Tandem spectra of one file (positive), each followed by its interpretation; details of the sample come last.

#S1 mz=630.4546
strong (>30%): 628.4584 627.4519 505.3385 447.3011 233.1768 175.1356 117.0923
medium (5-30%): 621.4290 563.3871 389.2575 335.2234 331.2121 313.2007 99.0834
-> Ion formula C32H65NNaO9+; adduct and structure open. Another ion of the same compound would help confirm this. Eluted at 515 s.

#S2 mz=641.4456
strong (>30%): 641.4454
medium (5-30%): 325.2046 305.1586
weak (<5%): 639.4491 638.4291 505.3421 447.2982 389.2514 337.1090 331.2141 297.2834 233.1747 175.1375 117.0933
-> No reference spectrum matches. Formula: undetermined. Eluted at 516 s.

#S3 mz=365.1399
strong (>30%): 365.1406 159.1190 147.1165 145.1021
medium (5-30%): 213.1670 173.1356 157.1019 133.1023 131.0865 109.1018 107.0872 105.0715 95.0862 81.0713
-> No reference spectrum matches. Formula: undetermined. Fragments with one fitting formula: 147.1165 C11H15+. Eluted at 526 s.

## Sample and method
Sample origin: Homo sapiens
Mass spectrometer: maXis
Preparation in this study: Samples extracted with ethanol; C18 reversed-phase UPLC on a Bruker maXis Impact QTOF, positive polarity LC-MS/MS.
Method: C18 RP-UPLC maXis Impact positive mode
Material: oral cavity swab
Clinical group: healthy late preterm infant
